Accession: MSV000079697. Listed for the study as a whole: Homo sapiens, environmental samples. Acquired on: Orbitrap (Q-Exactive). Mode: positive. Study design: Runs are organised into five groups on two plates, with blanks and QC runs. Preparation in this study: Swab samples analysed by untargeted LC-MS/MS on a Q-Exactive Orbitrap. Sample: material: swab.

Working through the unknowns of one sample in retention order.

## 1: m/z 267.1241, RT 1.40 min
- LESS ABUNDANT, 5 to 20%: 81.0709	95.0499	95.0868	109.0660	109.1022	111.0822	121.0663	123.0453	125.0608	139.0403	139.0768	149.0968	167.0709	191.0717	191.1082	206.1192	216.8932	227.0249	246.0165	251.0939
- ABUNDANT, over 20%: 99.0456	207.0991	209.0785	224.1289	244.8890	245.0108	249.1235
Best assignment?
By mass alone: 167.0709 C9H11O3+, 149.0968 C10H13O+.

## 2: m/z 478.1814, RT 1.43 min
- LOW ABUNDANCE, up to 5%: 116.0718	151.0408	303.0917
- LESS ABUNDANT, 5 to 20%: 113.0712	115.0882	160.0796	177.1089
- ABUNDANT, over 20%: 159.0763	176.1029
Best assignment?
By mass alone: 159.0763 C6H11N2O3+, 113.0712 C5H9N2O+.

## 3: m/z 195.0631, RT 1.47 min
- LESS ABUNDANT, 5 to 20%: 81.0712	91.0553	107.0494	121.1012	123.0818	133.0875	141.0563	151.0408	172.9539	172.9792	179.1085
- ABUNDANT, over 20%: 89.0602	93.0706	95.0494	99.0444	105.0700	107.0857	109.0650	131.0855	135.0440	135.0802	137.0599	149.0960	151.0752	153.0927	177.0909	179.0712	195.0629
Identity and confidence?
By mass alone: 135.0802 C9H11O+, 109.0650 C7H9O+, 99.0444 C5H7O2+, 95.0494 C6H7O+, 93.0706 C7H9+, 89.0602 C4H9O2+. Often a marker: 89.0602 (polyethylene glycol unit); isomers are possible.

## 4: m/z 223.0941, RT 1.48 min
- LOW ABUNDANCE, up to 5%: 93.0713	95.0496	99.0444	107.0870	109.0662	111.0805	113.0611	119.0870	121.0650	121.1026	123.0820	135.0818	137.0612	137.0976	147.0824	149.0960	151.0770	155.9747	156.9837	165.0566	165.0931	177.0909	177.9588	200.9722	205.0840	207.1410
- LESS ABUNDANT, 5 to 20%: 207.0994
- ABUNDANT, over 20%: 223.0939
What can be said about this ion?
Likely formula C10H16O4 ([M+Na]+, ion C10H16NaO4+).

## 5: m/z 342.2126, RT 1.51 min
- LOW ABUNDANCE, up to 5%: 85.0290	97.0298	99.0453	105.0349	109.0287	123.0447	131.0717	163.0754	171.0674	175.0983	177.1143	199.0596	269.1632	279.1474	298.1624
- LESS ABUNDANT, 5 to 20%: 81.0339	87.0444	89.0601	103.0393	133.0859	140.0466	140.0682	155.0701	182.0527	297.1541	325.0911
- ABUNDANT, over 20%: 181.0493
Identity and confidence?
Ion formula probably C14H32NO8+.
Annotated peaks: 81.0339: C5H5O+ | 85.0290: C4H5O2+ | 87.0444: C4H7O2+ | 89.0601: C4H9O2+ | 103.0393: C4H7O3+ | 109.0287: C6H5O2+ | 133.0859: C6H13O3+ | 155.0701: C8H11O3+ | 163.0754: C10H11O2+ | 181.0493: C9H9O4+ | 297.1541: C12H25O8+ loss of C2H7N

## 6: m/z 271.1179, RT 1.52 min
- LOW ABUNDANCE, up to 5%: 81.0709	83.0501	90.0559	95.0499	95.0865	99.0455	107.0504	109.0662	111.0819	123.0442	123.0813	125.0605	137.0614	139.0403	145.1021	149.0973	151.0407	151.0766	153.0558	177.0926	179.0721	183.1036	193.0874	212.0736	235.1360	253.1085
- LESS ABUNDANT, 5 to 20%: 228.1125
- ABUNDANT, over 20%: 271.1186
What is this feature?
Ion formula probably C13H19O6+. Possibly formed in the source.

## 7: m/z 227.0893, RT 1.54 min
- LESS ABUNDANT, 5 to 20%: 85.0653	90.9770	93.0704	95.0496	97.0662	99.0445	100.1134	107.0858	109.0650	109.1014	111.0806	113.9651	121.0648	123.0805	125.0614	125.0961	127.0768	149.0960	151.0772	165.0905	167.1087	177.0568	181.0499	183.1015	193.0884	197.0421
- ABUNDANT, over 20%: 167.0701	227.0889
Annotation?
The ion is C9H16NaO5+. This ion alone may not settle the call.

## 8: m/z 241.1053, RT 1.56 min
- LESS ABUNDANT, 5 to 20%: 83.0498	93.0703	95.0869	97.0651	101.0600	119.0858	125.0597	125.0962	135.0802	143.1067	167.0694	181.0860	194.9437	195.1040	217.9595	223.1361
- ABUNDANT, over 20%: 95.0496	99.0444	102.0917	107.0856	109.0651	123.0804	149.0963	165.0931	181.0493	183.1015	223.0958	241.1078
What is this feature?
Ion formula probably C12H17O5+.
Annotated peaks: 83.0498: C5H7O+ | 93.0703: C7H9+ | 95.0496: C6H7O+ | 97.0651: C6H9O+ | 99.0444: C5H7O2+ | 101.0600: C5H9O2+ | 107.0856: C8H11+ | 109.0651: C7H9O+ | 119.0858: C9H11+ | 125.0597: C7H9O2+ | 135.0802: C9H11O+ | 143.1067: C8H15O2+ loss of C4H2O3 | 149.0963: C10H13O+ loss of C2H4O4 | 167.0694: C9H11O3+ loss of C3H6O2 | 181.0493: C9H9O4+ loss of C3H8O | 181.0860: C10H13O3+ loss of C2H4O2 | 183.1015: C10H15O3+ loss of C2H2O2 | 223.0958: C12H15O4+ loss of H2O | 241.1078: C12H17O5+ precursor

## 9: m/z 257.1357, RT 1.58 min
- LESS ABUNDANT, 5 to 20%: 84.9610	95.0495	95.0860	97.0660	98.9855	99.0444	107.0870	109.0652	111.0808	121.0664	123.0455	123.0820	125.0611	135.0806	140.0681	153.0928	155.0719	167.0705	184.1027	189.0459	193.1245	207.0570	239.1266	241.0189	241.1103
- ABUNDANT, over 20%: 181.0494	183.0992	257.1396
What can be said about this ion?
By mass alone: 95.0860 C7H11+.

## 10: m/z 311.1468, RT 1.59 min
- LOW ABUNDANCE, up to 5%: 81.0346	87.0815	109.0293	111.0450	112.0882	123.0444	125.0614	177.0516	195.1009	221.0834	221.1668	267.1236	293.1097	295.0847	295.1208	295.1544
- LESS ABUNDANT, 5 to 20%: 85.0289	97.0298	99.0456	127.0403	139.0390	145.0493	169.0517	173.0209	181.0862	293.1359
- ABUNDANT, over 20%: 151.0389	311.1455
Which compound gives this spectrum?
Likely formula C14H24O6 ([M+Na]+, ion C14H24NaO6+). This scan alone may not settle the call.
Annotated peaks: 85.0289: C4H5O2+ | 123.0444: C7H7O2+ | 139.0390: C7H7O3+ | 145.0493: C6H9O4+ | 151.0389: C8H7O3+ | 181.0862: C10H13O3+ | 293.1359: C14H22NaO5+ loss of H2O | 311.1455: C14H24NaO6+ precursor

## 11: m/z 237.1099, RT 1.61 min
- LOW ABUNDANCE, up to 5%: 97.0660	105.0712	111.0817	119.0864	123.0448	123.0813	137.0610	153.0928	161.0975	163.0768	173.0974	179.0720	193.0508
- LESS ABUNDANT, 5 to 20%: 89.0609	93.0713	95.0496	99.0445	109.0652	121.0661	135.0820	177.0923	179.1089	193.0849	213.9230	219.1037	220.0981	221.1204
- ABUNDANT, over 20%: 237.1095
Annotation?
Likely formula C11H18O4 ([M+Na]+, ion C11H18NaO4+).

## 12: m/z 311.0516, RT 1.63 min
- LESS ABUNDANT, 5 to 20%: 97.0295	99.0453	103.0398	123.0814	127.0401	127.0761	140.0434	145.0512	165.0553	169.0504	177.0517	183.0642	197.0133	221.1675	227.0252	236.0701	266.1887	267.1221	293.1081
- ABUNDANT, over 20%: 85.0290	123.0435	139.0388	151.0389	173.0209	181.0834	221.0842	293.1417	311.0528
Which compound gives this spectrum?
By mass alone: 139.0388 C7H7O3+, 85.0290 C4H5O2+.

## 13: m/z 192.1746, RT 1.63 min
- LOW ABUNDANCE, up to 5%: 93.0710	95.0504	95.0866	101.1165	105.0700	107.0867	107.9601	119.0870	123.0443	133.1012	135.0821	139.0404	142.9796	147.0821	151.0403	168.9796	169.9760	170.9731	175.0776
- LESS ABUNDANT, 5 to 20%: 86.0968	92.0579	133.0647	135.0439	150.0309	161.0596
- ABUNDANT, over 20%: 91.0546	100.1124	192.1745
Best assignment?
Tentatively Benzyl-triethylammonium, CC[N+](CC)(CC)Cc1ccccc1 (C13H22N, [M]+). This spectrum alone may not be enough to confirm it.
Chance of each structure for C13H22N [M]+: Benzyl-triethylammonium, CC[N+](CC)(CC)Cc1ccccc1 0.50 | other 0.50
Annotated peaks: 86.0968: C5H12N+ | 91.0546: C7H7+ | 100.1124: C6H14N+ loss of C7H8 | 105.0700: C8H9+ loss of C5H13N | 133.1012: C10H13+ loss of C3H9N | 192.1745: C13H22N+ precursor

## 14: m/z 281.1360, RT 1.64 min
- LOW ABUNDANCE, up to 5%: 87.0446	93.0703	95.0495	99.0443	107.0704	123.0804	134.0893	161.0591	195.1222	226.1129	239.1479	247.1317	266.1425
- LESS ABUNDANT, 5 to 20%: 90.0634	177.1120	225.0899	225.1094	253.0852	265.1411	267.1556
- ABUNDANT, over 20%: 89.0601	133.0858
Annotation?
By mass alone: 133.0858 C6H13O3+, 89.0601 C4H9O2+. Often a marker: 133.0858 (polyethylene glycol unit), 89.0601 (polyethylene glycol unit); isomers are possible.

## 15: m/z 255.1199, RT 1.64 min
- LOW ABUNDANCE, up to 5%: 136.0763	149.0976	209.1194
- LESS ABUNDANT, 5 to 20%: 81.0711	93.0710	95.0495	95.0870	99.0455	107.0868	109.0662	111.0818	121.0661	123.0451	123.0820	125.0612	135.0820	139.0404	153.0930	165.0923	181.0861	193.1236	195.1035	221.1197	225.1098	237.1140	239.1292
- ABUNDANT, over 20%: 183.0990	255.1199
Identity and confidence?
Ion formula probably C11H20NaO5+. This ion alone may not settle the call.

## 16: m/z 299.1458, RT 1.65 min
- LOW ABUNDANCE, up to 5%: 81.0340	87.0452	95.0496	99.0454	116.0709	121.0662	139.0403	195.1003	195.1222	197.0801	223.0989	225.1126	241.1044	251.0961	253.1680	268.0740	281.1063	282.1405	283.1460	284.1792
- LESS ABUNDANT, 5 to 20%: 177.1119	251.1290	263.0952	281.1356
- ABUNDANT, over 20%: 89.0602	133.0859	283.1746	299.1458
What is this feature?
Ion formula probably C13H24NaO6+. This scan alone may not settle the call.
Annotated peaks: 81.0340: C5H5O+ | 89.0602: C4H9O2+ | 95.0496: C6H7O+ | 133.0859: C6H13O3+ | 177.1119: C8H17O4+ | 195.1222: C8H19O5+ | 197.0801: C10H13O4+ | 241.1044: C10H18NaO5+ loss of C3H6O | 281.1356: C13H22NaO5+ loss of H2O | 299.1458: C13H24NaO6+ precursor

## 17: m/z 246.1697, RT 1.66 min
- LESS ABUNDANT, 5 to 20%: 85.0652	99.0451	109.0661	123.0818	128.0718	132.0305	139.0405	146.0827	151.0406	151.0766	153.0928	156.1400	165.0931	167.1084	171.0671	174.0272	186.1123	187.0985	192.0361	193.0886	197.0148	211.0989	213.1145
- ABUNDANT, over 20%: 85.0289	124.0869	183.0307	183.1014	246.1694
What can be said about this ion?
The ion is C12H24NO4+.

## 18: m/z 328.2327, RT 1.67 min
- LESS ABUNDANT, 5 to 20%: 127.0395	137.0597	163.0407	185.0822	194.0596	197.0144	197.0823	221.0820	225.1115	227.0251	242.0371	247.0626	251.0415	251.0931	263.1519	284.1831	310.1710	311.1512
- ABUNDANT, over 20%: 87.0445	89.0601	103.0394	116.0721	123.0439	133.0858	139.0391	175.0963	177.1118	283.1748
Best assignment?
Likely formula C14H30O7 ([M+NH4]+, ion C14H34NO7+). This scan alone may not settle the call.
Chance of each structure for C14H30O7 [M+NH4]+: CCOCCOCCOCCOCCOCCOCCO 0.25 | other 0.75
Annotated peaks: 87.0445: C4H7O2+ | 89.0601: C4H9O2+ | 103.0394: C4H7O3+ | 123.0439: C7H7O2+ | 127.0395: C6H7O3+ | 133.0858: C6H13O3+ | 137.0597: C8H9O2+ | 139.0391: C7H7O3+ | 175.0963: C8H15O4+ | 177.1118: C8H17O4+ | 283.1748: C12H27O7+ loss of C2H7N

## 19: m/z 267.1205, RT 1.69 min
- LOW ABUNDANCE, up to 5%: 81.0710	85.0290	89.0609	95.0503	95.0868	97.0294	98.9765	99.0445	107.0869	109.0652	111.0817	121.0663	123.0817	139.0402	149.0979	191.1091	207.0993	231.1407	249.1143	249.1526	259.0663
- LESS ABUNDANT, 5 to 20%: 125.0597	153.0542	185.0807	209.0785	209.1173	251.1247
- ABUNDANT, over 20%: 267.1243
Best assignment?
Losses from the precursor: C2H4O2 to 207.0993. By mass alone: 125.0597 C7H9O2+, 109.0652 C7H9O+, 99.0445 C5H7O2+, 85.0290 C4H5O2+.
